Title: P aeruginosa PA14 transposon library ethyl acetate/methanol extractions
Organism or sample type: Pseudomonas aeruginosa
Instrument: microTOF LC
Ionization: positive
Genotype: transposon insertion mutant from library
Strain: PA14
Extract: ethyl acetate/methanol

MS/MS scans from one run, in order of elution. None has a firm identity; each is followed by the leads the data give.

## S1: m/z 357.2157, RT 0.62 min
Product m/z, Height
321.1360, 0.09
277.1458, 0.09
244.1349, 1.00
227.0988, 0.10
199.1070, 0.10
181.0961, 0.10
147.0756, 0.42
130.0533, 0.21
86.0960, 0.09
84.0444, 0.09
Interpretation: [M+H]+ of C16H28N4O5; a weak lead is Ile-Pro-Gln, CCC(C)C(N)C(=O)N1CCCC1C(=O)NC(CCC(N)=O)C(=O)O or something close to it. This scan alone may not settle the call.
Fragment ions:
84.0444 C4H6NO+
86.0960 C5H12N+
147.0756 C5H11N2O3+
181.0961 C9H13N2O2+
199.1070 C9H15N2O3+
244.1349 C15H18NO2+
Candidates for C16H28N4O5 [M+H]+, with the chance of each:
35% Ile-Pro-Gln, CCC(C)C(N)C(=O)N1CCCC1C(=O)NC(CCC(N)=O)C(=O)O
18% Leu-Pro-Gln, CC(C)CC(N)C(=O)N1CCCC1C(=O)NC(CCC(N)=O)C(=O)O
47% not listed

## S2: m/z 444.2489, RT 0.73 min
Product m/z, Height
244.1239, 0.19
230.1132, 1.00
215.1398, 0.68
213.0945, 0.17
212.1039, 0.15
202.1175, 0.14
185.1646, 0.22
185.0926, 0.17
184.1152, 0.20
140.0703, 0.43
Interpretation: Ion formula probably C19H34N5O7+. This scan alone may not settle the call.
Fragment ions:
140.0703 C7H10NO2+
185.0926 C8H13N2O3+
185.1646 C10H21N2O+
202.1175 C8H16N3O3+
212.1039 C9H14N3O3+
215.1398 C10H19N2O3+
230.1132 C9H16N3O4+
244.1239 C5H18N5O6+

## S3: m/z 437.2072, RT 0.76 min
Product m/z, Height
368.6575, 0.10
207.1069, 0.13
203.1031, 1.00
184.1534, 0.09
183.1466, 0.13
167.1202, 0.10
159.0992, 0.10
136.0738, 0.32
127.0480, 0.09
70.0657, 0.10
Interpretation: Ion formula probably C20H29N4O7+. This spectrum alone may not be enough to confirm it.
Fragment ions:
70.0657 C4H8N+
203.1031 C8H15N2O4+
207.1069 C6H15N4O4+

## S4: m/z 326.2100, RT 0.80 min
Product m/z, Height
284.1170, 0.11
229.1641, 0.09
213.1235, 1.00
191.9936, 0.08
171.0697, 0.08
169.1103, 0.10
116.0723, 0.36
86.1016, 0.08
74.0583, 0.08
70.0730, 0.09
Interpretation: C16H28N3O4+; most likely C16H27N3O4 as [M+H]+. No structure assigned. This scan alone may not settle the call.
Fragment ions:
74.0583 C3H8NO+
116.0723 C5H10NO2+
213.1235 C10H17N2O3+
Candidates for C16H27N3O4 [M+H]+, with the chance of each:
22% Ile-Pro-Pro, CCC(C)C(N)C(=O)N1CCCC1C(=O)N1CCCC1C(=O)O
21% Leu-Pro-Pro, CC(C)CC(N)C(=O)N1CCCC1C(=O)N1CCCC1C(=O)O
57% not listed

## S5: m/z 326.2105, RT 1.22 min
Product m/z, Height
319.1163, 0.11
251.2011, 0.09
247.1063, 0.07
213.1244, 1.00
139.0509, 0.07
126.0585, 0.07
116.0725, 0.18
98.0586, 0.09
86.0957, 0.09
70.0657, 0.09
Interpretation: Ion formula probably C16H28N3O4+.
Fragment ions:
70.0657 C4H8N+
86.0957 C5H12N+
98.0586 C5H8NO+
139.0509 C6H7N2O2+
213.1244 C10H17N2O3+
Candidates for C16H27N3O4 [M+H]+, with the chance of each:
35% Ile-Pro-Pro, CCC(C)C(N)C(=O)N1CCCC1C(=O)N1CCCC1C(=O)O
14% Leu-Pro-Pro, CC(C)CC(N)C(=O)N1CCCC1C(=O)N1CCCC1C(=O)O
51% not listed

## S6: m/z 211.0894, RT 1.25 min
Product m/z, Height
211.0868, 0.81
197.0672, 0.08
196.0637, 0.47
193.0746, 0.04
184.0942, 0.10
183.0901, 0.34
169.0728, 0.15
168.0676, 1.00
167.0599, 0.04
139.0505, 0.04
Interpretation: [M+H]+ of C13H10N2O, probably Pyocyanin, C[n+]1c2ccccc2nc2c([O-])cccc21.
Fragment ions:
167.0599 C11H7N2+
183.0901 C12H11N2+
193.0746 C13H9N2+
211.0868 C13H11N2O+ precursor
Candidates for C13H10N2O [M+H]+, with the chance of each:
89% Pyocyanin, C[n+]1c2ccccc2nc2c([O-])cccc21
11% not listed

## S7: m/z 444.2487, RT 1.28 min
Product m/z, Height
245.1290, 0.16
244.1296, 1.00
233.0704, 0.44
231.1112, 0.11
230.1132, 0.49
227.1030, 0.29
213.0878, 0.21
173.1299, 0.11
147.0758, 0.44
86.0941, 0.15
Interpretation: C19H34N5O7+; most likely C19H33N5O7 as [M+H]+. No structure assigned. This scan alone may not settle the call.
Fragment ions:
147.0758 C5H11N2O3+
173.1299 C8H17N2O2+
213.0878 C9H13N2O4+
227.1030 C10H15N2O4+
230.1132 C9H16N3O4+
233.0704 C15H9N2O+
244.1296 C10H18N3O4+
Candidates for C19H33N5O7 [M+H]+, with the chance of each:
10% CC(C)C(NC(=O)C1CCCN1C(=O)C(NC(=O)C(N)CCC(N)=O)C(C)O)C(=O)O (in silico)
90% not listed

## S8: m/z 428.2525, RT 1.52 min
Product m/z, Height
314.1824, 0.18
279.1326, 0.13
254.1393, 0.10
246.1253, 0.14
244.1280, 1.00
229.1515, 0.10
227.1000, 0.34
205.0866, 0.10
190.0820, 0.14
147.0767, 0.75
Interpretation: C19H34N5O6+; most likely C19H33N5O6 as [M+H]+. No structure assigned. This scan alone may not settle the call.
Fragment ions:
147.0767 C5H11N2O3+
190.0820 C6H12N3O4+
205.0866 C12H13O3+
254.1393 C13H20NO4+
314.1824 C13H24N5O4+
Candidates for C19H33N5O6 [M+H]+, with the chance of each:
8% CCC(C)C(NC(=O)C(C)N)C(=O)N1CCCC1C(=O)NC(CCC(N)=O)C(=O)O (in silico)
6% CC(C)CC(NC(=O)C(C)N)C(=O)N1CCCC1C(=O)NC(CCC(N)=O)C(=O)O (in silico)
86% not listed

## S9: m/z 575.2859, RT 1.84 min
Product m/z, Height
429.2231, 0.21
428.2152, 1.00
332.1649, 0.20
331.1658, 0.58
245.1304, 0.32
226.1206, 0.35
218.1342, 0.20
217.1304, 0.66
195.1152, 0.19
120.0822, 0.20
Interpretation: [M+H]+ of C27H38N6O8; a weak lead is NC(=O)CCC(NC(=O)C1CCCN1C(=O)C1CCCN1C(=O)C(N)Cc1ccccc1)C(=O)NC(CO)C(=O)O or something close to it. This scan alone may not settle the call.
Fragment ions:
120.0822 C8H10N+
195.1152 C15H15+
217.1304 C8H17N4O3+
332.1649 C22H22NO2+
Candidates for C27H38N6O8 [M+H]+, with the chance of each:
53% NC(=O)CCC(NC(=O)C1CCCN1C(=O)C1CCCN1C(=O)C(N)Cc1ccccc1)C(=O)NC(CO)C(=O)O
47% not listed

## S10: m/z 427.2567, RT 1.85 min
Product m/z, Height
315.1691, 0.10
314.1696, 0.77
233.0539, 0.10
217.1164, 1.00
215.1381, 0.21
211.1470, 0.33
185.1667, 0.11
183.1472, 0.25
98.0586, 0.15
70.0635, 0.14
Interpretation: Ion formula probably C20H35N4O6+.
Fragment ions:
70.0635 C4H8N+
183.1472 C10H19N2O+
185.1667 C10H21N2O+
211.1470 C16H19+
215.1381 C10H19N2O3+
217.1164 C9H17N2O4+
314.1696 C14H24N3O5+

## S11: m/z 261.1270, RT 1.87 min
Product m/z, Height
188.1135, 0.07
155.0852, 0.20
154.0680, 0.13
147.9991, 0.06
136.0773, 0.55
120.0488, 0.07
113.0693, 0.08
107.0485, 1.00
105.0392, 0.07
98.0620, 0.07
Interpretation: [M+H]+ of C14H16N2O3; probably cyclo(tyrosyl-prolyl), O=C1NC(Cc2ccc(O)cc2)C(=O)N2CCCC12 or a near isomer. Likely class: Carboxylic acids and derivatives.
Fragment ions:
107.0485 C7H7O+
113.0693 C5H9N2O+
136.0773 C8H10NO+
155.0852 C12H11+
Candidates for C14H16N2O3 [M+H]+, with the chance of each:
84% cyclo(tyrosyl-prolyl), O=C1NC(Cc2ccc(O)cc2)C(=O)N2CCCC12
16% not listed

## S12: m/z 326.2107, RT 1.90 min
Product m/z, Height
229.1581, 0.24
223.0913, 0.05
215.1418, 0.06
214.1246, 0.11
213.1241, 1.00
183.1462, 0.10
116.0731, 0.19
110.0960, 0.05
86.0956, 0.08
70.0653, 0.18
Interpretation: Ion formula probably C16H28N3O4+.
Fragment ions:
70.0653 C4H8N+
86.0956 C5H12N+
110.0960 C7H12N+
213.1241 C10H17N2O3+
215.1418 C15H19O+
Candidates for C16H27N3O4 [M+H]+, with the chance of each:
37% Ile-Pro-Pro, CCC(C)C(N)C(=O)N1CCCC1C(=O)N1CCCC1C(=O)O
9% Leu-Pro-Pro, CC(C)CC(N)C(=O)N1CCCC1C(=O)N1CCCC1C(=O)O
54% not listed

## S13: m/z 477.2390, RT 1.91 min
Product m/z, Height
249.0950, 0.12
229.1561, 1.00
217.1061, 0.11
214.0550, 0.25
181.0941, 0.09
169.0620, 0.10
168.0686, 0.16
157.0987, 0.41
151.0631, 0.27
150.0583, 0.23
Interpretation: C20H37N4O7S+; most likely C20H36N4O7S as [M+H]+. No structure assigned. This scan alone may not settle the call.
Fragment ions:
150.0583 C5H12NO2S+
157.0987 C7H13N2O2+
168.0686 C5H14NO3S+
169.0620 C7H9N2O3+
181.0941 C4H13N4O4+
214.0550 C9H12NO3S+
Candidates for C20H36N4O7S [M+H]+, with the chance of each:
7% CCC(C)C(NC(=O)C1CCCN1C(=O)C(CCS(C)=O)NC(=O)C(N)C(C)O)C(=O)O (in silico)
3% CC(C)CC(NC(=O)C1CCCN1C(=O)C(CCS(C)=O)NC(=O)C(N)C(C)O)C(=O)O (in silico)
90% not listed

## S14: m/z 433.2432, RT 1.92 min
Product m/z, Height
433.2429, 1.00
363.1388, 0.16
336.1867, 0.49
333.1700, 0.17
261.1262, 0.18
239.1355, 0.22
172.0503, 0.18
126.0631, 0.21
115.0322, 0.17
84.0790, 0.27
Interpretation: Ion formula probably C20H34N4NaO5+. This ion alone may not settle the call.
Fragment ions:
84.0790 C5H10N+
126.0631 C3H9N3NaO+
172.0503 C9H6N3O+
336.1867 C15H27N3NaO4+
433.2429 C20H34N4NaO5+ precursor

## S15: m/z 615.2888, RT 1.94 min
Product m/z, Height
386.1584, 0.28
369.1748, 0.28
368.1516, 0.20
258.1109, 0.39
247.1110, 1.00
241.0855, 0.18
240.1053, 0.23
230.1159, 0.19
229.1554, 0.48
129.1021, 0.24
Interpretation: C26H43N6O9S+; most likely C26H42N6O9S as [M+H]+. No structure assigned. This scan alone may not settle the call.
Fragment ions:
129.1021 C6H13N2O+
229.1554 C11H21N2O3+
Candidates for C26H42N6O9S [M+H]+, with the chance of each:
17% CSCCC(NC(=O)C1CCCN1C(=O)C(CCC(=O)O)NC(=O)C(CCCCN)NC(=O)C1CCC(=O)N1)C(=O)O (in silico)
83% not listed

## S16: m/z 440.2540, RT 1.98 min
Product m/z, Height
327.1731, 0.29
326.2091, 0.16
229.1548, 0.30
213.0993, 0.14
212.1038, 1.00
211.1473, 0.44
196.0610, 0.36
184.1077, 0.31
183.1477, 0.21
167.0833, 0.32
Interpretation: C20H34N5O6+; most likely C20H33N5O6 as [M+H]+. No structure assigned. This scan alone may not settle the call.
Fragment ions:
167.0833 C8H11N2O2+
184.1077 C8H14N3O2+
211.1473 C16H19+
212.1038 C9H14N3O3+
213.0993 C8H13N4O3+
229.1548 C11H21N2O3+
326.2091 C16H28N3O4+
327.1731 C19H23N2O3+
Candidates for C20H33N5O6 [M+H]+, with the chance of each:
5% CCC(C)C(N)C(=O)N1CCCC1C(=O)NC(CC(N)=O)C(=O)N1CCCC1C(=O)O (in silico)
5% CC(C)CC(N)C(=O)N1CCCC1C(=O)NC(CC(N)=O)C(=O)N1CCCC1C(=O)O (in silico)
90% not listed

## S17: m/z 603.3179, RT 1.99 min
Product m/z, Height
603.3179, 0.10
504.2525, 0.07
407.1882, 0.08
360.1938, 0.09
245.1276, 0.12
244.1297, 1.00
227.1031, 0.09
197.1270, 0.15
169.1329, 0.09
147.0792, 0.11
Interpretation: Ion formula probably C29H43N6O8+. This scan alone may not settle the call.
Fragment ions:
169.1329 C9H17N2O+
244.1297 C10H18N3O4+
245.1276 C14H17N2O2+
603.3179 C29H43N6O8+ precursor
Candidates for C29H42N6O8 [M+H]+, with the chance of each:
23% CC(C)C(N)C(=O)N1CCCC1C(=O)NC(Cc1ccc(O)cc1)C(=O)N1CCCC1C(=O)NC(CCC(N)=O)C(=O)O
77% not listed

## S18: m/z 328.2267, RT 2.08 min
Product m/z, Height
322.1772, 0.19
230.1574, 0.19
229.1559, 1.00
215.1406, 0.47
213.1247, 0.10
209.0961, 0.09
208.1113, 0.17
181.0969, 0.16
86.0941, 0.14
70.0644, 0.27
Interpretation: Ion formula probably C16H30N3O4+. This scan alone may not settle the call.
Fragment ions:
70.0644 C4H8N+
181.0969 C9H13N2O2+
213.1247 C10H17N2O3+
229.1559 C11H21N2O3+
Candidates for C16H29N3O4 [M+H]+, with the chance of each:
12% Ile-Val-Pro, CCC(C)C(N)C(=O)NC(C(=O)N1CCCC1C(=O)O)C(C)C
11% Leu-Val-Pro, CC(C)CC(N)C(=O)NC(C(=O)N1CCCC1C(=O)O)C(C)C
8% Val-Ile-Pro, CCC(C)C(NC(=O)C(N)C(C)C)C(=O)N1CCCC1C(=O)O
6% Val-Leu-Pro, CC(C)CC(NC(=O)C(N)C(C)C)C(=O)N1CCCC1C(=O)O
63% not listed

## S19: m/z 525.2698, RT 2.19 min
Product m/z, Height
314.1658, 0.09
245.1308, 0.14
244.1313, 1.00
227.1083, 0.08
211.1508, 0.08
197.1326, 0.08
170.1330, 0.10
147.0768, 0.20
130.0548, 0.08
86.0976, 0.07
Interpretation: C23H37N6O8+; most likely C23H36N6O8 as [M+H]+. No structure assigned. Likely class: Polypeptides. This scan alone may not settle the call.
Fragment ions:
86.0976 C5H12N+
147.0768 C5H11N2O3+
197.1326 C15H17+

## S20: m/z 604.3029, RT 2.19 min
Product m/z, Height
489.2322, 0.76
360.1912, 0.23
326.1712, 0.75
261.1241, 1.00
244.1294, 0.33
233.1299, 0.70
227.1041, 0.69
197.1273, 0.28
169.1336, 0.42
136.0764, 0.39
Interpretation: [M+H]+ of C29H41N5O9; probably beta-casochemotide-1, CC(C)C(NC(=O)C1CCCN1C(=O)C(N)Cc1ccc(O)cc1)C(=O)NC(CCC(=O)O)C(=O)N1CCCC1C(=O)O or a near isomer.
Fragment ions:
136.0764 C8H10NO+
169.1336 C9H17N2O+
197.1273 C10H17N2O2+
244.1294 C10H18N3O4+
261.1241 C14H17N2O3+
489.2322 C24H33N4O7+
Candidates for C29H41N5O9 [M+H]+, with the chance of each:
72% beta-casochemotide-1, CC(C)C(NC(=O)C1CCCN1C(=O)C(N)Cc1ccc(O)cc1)C(=O)NC(CCC(=O)O)C(=O)N1CCCC1C(=O)O
28% not listed

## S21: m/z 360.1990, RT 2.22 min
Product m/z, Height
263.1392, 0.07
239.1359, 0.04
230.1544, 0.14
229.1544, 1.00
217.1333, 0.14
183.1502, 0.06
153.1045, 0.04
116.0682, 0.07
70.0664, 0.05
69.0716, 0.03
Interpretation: Ion formula probably C16H30N3O4S+. This scan alone may not settle the call.
Fragment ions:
70.0664 C4H8N+
183.1502 C10H19N2O+
217.1333 C13H17N2O+
229.1544 C11H21N2O3+
230.1544 C15H20NO+
263.1392 C14H19N2O3+
Candidates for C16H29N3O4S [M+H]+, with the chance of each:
21% Met-Pro-Ile, CCC(C)C(NC(=O)C1CCCN1C(=O)C(N)CCSC)C(=O)O
5% Met-Pro-Leu, CSCCC(N)C(=O)N1CCCC1C(=O)NC(CC(C)C)C(=O)O
3% CSCCC(N)C(=O)N1CCC(C(=O)NC(C(=O)O)C(C)C)CC1
71% not listed

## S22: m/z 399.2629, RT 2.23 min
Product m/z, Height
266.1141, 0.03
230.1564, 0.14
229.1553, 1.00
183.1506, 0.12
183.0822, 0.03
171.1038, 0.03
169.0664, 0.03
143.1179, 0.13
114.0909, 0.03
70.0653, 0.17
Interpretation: Ion formula probably C19H35N4O5+.
Fragment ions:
70.0653 C4H8N+
143.1179 C7H15N2O+
183.1506 C10H19N2O+
229.1553 C11H21N2O3+
Candidates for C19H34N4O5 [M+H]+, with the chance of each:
20% CCC(C)C(NC(=O)C1CCCN1C(=O)C(NC(=O)C(C)N)C(C)C)C(=O)O
3% CCC(C)C(NC(=O)C1CCCN1C(=O)C(CC(C)C)NC(=O)CN)C(=O)O (in silico)
77% not listed

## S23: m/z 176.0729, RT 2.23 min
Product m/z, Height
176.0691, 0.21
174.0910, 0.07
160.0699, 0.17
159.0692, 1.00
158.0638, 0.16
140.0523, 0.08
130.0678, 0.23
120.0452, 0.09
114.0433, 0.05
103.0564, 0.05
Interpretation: Ion formula probably C10H10NO2+. This scan alone may not settle the call.
Fragment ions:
120.0452 C7H6NO+
176.0691 C10H10NO2+ precursor
Candidates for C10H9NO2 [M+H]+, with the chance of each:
12% Cc1cc(O)c2ccccc2[n+]1[O-] (in silico)
88% not listed

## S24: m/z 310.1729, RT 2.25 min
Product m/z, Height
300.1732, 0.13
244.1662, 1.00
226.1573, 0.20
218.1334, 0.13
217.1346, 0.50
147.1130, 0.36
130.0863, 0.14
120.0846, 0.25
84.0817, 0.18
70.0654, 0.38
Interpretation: Ion formula probably C19H21FN3+. This scan alone may not settle the call. Much of the strong signal is not assigned to this ion.

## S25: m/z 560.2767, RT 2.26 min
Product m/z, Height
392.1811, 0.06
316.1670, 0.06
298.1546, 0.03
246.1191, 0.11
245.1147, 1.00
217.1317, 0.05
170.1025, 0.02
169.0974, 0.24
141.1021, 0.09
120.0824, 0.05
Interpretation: [M+H]+ of C27H37N5O8; probably CC(N)C(=O)N1CCCC1C(=O)NC(Cc1ccccc1)C(=O)N1CCCC1C(=O)NC(CCC(=O)O)C(=O)O or a near isomer. Likely class: Polypeptides.
Fragment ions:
120.0824 C8H10N+
141.1021 C7H13N2O+
169.0974 C8H13N2O2+
Candidates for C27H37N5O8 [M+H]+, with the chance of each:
78% CC(N)C(=O)N1CCCC1C(=O)NC(Cc1ccccc1)C(=O)N1CCCC1C(=O)NC(CCC(=O)O)C(=O)O
22% not listed

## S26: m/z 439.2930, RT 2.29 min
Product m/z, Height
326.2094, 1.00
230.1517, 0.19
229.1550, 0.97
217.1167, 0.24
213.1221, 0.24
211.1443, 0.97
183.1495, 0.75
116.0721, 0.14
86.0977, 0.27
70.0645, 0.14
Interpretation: C22H39N4O5+; most likely C22H38N4O5 as [M+H]+. No structure assigned. Likely class: Polypeptides. This scan alone may not settle the call.
Fragment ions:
70.0645 C4H8N+
86.0977 C5H12N+
116.0721 C5H10NO2+
183.1495 C10H19N2O+
211.1443 C11H19N2O2+
213.1221 C10H17N2O3+
217.1167 C9H17N2O4+
229.1550 C11H21N2O3+
Candidates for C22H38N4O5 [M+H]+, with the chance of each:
6% CCC(C)C(N)C(=O)N1CCCC1C(=O)NC(CC(C)C)C(=O)N1CCCC1C(=O)O (in silico)
6% CC(C)CC(N)C(=O)N1CCCC1C(=O)NC(CC(C)C)C(=O)N1CCCC1C(=O)O (in silico)
4% CCC(C)C(NC(=O)C1CCCN1C(=O)C(N)CC(C)C)C(=O)N1CCCC1C(=O)O (in silico)
84% not listed

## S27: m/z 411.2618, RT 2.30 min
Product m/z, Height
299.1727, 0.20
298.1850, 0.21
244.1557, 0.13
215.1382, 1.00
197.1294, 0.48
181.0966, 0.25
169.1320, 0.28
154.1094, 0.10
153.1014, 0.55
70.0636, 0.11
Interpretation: Ion formula probably C20H35N4O5+. This scan alone may not settle the call.
Fragment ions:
70.0636 C4H8N+
153.1014 C8H13N2O+
169.1320 C9H17N2O+
181.0966 C9H13N2O2+
197.1294 C10H17N2O2+
215.1382 C10H19N2O3+
244.1557 C12H22NO4+
Candidates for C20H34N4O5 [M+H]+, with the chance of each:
31% CC(C)C(N)C(=O)NC(C(=O)N1CCCC1C(=O)N1CCCC1C(=O)O)C(C)C
69% not listed

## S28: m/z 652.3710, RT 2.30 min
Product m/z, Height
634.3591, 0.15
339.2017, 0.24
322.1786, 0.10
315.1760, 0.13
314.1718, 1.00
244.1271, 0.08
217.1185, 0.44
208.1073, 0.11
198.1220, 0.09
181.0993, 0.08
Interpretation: C30H50N7O9+; most likely C30H49N7O9 as [M+H]+. No structure assigned.
Fragment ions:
181.0993 C14H13+
208.1073 C10H14N3O2+
634.3591 C30H48N7O8+
Candidates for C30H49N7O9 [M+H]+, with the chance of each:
13% CC(C)CC(NC(=O)C1CCCN1C(=O)C(N)CCC(N)=O)C(=O)N1CCCC1C(=O)N1CCCC1C(=O)NC(C(=O)O)C(C)O (in silico)
87% not listed

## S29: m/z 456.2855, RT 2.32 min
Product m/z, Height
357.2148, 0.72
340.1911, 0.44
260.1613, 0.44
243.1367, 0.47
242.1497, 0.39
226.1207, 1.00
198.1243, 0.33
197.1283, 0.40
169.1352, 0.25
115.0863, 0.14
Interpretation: C21H38N5O6+; most likely C21H37N5O6 as [M+H]+. No structure assigned. This scan alone may not settle the call.
Fragment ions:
115.0863 C5H11N2O+
169.1352 C9H17N2O+
197.1283 C10H17N2O2+
198.1243 C9H16N3O2+
242.1497 C11H20N3O3+
357.2148 C16H29N4O5+
Candidates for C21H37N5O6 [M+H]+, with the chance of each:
11% CC(C)CC(NC(=O)C(CCC(N)=O)NC(=O)C1CCCN1C(=O)C(N)C(C)C)C(=O)O (in silico)
4% CCC(C)C(NC(=O)C(CCC(N)=O)NC(=O)C1CCCN1C(=O)C(N)C(C)C)C(=O)O (in silico)
85% not listed

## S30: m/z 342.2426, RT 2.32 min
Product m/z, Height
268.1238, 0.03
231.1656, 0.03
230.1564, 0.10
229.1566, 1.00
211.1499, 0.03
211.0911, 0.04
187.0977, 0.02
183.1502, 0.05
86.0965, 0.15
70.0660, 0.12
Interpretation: C17H32N3O4+; most likely C17H31N3O4 as [M+H]+. No structure assigned. This scan alone may not settle the call.
Fragment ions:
70.0660 C4H8N+
86.0965 C5H12N+
183.1502 C10H19N2O+
230.1564 C15H20NO+
Candidates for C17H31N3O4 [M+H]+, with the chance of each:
25% diprotin A, CCC(C)C(N)C(=O)N1CCCC1C(=O)NC(C(=O)O)C(C)CC
5% Ile-Pro-Leu, CCC(C)C(N)C(=O)N1CCCC1C(=O)NC(CC(C)C)C(=O)O
4% Leu-Pro-Ile, CCC(C)C(NC(=O)C1CCCN1C(=O)C(N)CC(C)C)C(=O)O
66% not listed
